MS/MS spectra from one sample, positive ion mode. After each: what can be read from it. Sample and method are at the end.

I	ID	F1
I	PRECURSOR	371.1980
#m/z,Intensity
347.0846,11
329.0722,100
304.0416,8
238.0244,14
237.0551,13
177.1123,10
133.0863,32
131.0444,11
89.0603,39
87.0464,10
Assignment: Low-mass fragments fit 133.0863 C6H13O3+, 89.0603 C4H9O2+. Commonly read as 133.0863 (polyethylene glycol unit), 89.0603 (polyethylene glycol unit), though other structures fit. No confident formula. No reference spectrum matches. Elutes at 3.0 min.

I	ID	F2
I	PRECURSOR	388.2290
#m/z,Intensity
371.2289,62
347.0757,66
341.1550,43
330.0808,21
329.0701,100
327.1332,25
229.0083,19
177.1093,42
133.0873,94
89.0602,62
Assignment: Low-mass fragments fit 89.0602 C4H9O2+. Commonly read as 89.0602 (polyethylene glycol unit), though other structures fit. No confident formula. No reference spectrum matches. Elutes at 3.0 min.

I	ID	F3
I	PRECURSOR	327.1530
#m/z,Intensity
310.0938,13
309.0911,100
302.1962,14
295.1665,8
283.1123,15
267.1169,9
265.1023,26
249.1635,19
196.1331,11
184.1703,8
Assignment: Ion formula C19H23N2OS+; adduct and structure open. Much of the strong signal is not assigned to this ion. Elutes at 3.0 min.

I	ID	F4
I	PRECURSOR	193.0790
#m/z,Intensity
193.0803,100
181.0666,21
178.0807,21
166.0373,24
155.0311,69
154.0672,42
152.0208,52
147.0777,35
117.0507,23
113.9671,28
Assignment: No confident formula. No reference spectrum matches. Elutes at 3.0 min.

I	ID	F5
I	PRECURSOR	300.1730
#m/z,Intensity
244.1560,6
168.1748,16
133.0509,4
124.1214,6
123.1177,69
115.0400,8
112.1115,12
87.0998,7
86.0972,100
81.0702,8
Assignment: Low-mass fragments fit 168.1748 C11H22N+, 123.1177 C9H15+, 86.0972 C5H12N+, 81.0702 C6H9+. Commonly read as 86.0972 (leucine or isoleucine immonium), though other structures fit. No confident formula. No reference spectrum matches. Elutes at 3.1 min.

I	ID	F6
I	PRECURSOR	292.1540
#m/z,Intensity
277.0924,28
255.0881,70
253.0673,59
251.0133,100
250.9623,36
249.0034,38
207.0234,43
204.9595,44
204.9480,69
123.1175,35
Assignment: Low-mass fragments fit 123.1175 C9H15+. No confident formula. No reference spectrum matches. Elutes at 3.1 min.

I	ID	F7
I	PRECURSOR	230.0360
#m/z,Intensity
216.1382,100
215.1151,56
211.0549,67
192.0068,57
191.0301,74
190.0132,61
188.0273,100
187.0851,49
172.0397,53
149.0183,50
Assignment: No confident formula. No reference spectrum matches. Elutes at 3.1 min.

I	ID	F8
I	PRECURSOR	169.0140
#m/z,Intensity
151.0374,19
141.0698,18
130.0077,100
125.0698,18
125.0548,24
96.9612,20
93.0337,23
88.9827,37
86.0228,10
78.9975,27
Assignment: Low-mass fragments fit 93.0337 C6H5O+. No confident formula. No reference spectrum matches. Elutes at 3.1 min.

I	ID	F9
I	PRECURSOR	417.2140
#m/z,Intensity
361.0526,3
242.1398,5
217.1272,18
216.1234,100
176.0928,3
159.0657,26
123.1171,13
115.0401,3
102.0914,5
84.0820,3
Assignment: Low-mass fragments fit 123.1171 C9H15+, 102.0914 C5H12NO+. No confident formula. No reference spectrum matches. Elutes at 3.1 min.

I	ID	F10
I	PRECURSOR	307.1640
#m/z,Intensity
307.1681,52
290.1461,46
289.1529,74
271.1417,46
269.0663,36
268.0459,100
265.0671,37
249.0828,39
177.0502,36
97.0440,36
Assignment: Neutral losses: H2O to 289.1529, 2 H2O to 271.1417. No confident formula. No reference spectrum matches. Elutes at 3.2 min.

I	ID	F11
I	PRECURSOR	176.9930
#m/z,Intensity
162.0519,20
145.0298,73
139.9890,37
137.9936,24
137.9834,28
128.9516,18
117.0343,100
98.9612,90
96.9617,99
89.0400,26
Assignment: No confident formula. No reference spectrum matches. Elutes at 3.3 min.

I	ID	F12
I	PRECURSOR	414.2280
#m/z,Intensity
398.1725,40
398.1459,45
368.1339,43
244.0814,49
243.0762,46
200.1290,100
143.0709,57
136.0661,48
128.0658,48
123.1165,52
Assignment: Ion formula probably C24H32NO5+. Much of the strong signal is not assigned to this ion. Elutes at 3.3 min.

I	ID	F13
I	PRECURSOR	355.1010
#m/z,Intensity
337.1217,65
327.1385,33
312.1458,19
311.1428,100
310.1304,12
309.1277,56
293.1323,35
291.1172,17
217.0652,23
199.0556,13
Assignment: Reads as metal adduct ion. (p = 0.51). Elutes at 3.4 min.

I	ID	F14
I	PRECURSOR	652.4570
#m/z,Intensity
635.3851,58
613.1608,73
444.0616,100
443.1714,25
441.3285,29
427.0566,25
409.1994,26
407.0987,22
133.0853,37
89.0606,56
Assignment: Low-mass fragments fit 89.0606 C4H9O2+. Commonly read as 89.0606 (polyethylene glycol unit), though other structures fit. No confident formula. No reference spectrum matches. Elutes at 3.4 min.

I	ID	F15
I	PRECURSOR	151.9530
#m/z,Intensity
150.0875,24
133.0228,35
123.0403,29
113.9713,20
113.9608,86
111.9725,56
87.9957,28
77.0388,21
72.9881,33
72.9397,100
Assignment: No confident formula. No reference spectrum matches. Elutes at 3.4 min.

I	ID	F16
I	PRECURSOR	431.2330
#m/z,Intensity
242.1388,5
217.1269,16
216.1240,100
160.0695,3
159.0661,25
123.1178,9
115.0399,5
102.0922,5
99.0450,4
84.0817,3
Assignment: Low-mass fragments fit 123.1178 C9H15+, 115.0399 C5H7O3+, 102.0922 C5H12NO+. Ranked ion formulas (unconfirmed): C19H35N4O5S+ (86% of fragment height). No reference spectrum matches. Elutes at 3.4 min.

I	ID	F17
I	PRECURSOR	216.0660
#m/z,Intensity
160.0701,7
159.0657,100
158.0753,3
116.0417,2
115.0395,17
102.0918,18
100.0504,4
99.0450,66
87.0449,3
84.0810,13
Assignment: Ion formula probably C12H10NO3+. This scan alone may not settle the call. Elutes at 3.4 min.

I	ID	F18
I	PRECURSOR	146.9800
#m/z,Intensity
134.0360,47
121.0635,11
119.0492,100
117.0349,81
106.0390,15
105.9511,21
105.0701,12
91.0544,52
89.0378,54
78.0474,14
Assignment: No confident formula. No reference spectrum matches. Elutes at 3.5 min.

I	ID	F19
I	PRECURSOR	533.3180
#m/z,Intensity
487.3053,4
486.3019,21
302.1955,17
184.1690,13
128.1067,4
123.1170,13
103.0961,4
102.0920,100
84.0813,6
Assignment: Low-mass fragments fit 123.1170 C9H15+, 102.0920 C5H12NO+, 84.0813 C5H10N+. No confident formula. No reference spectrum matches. Elutes at 3.5 min.

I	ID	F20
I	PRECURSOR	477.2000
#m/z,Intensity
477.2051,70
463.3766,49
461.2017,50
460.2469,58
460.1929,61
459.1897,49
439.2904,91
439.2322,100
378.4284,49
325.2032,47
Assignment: Neutral losses: H2O to 459.1897. No confident formula. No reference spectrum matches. Elutes at 3.6 min.

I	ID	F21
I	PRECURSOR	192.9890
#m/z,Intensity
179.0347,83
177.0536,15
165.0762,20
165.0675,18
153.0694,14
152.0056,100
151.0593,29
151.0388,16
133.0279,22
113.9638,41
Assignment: No confident formula. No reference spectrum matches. Elutes at 3.6 min.

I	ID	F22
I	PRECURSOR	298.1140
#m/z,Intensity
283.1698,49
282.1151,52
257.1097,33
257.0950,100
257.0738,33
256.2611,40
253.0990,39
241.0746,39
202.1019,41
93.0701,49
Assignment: Low-mass fragments fit 93.0701 C7H9+. No confident formula. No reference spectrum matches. Elutes at 3.7 min.

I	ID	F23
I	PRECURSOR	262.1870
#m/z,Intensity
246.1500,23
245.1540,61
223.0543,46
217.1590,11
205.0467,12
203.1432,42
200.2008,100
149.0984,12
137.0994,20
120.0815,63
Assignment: No confident formula. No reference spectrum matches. Elutes at 3.7 min.

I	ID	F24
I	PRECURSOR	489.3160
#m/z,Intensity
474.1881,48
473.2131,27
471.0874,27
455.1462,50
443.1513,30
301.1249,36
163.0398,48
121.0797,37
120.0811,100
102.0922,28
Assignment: Low-mass fragments fit 120.0811 C8H10N+, 102.0922 C5H12NO+. Commonly read as 120.0811 (phenylalanine immonium), though other structures fit. No confident formula. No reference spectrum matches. Elutes at 3.7 min.

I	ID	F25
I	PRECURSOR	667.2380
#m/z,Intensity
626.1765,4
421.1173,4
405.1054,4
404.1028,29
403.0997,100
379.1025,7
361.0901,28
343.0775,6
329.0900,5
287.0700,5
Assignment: Ion formula probably C33H40NaO13+. (p = 0.65). Elutes at 4.0 min.
Annotated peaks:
403.0997 = C18H20NaO9+
361.0901 = C16H18NaO8+
287.0700 = C19H11O3+

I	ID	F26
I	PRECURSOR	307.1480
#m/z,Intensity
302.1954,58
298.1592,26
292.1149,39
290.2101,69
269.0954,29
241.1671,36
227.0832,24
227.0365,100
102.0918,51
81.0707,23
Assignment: Low-mass fragments fit 102.0918 C5H12NO+, 81.0707 C6H9+. No confident formula. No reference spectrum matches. Elutes at 4.0 min.

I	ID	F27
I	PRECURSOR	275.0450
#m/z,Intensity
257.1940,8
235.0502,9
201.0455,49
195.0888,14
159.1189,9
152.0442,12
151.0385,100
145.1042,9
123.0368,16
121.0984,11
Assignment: Neutral losses: C2H2O3 to 201.0455, SO3 to 195.0888. No confident formula. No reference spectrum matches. Elutes at 4.0 min.

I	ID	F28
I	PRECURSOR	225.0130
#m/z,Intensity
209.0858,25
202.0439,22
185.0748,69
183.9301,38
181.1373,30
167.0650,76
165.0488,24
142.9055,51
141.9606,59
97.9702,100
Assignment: Reads as inorganic or metal-containing ion. This scan alone may not settle the call. (p = 0.78). Elutes at 4.1 min.

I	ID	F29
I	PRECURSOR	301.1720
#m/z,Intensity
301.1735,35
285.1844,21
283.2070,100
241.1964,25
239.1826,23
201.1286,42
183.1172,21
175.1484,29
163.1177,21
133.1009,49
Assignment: Low-mass fragments fit 133.1009 C10H13+. No confident formula. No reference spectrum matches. Elutes at 4.1 min.

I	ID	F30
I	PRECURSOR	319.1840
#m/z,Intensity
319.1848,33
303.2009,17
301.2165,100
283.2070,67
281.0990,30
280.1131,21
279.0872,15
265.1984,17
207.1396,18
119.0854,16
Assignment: Neutral losses: HCl to 283.2070. Low-mass fragments fit 119.0854 C9H11+. No confident formula. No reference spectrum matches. Elutes at 4.1 min.

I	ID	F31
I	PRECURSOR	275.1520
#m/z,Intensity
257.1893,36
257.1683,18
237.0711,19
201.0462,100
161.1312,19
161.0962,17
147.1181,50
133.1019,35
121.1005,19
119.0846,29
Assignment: Low-mass fragments fit 133.1019 C10H13+. No confident formula. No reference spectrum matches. Elutes at 4.1 min.

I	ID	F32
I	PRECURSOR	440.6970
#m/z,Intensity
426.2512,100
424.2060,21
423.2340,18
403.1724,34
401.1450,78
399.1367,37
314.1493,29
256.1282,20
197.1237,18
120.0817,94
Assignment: Low-mass fragments fit 120.0817 C8H10N+. Commonly read as 120.0817 (phenylalanine immonium), though other structures fit. No confident formula. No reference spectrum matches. Elutes at 4.1 min.

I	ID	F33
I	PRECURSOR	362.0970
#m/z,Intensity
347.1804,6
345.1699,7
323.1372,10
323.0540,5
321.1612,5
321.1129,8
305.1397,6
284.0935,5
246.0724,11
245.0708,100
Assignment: Ranked ion formulas (unconfirmed): C20H16N3O2S+ (39% of fragment height). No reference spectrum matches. Elutes at 4.1 min.

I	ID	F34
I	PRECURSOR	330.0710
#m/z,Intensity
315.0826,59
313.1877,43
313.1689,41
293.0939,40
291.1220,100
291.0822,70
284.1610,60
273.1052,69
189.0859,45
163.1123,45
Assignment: No confident formula. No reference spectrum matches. Elutes at 4.2 min.

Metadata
Species: Lecanicillium psalliotae
Acquired on: Xevo TQ MS
Strain: H35
Medium: white rice
Study: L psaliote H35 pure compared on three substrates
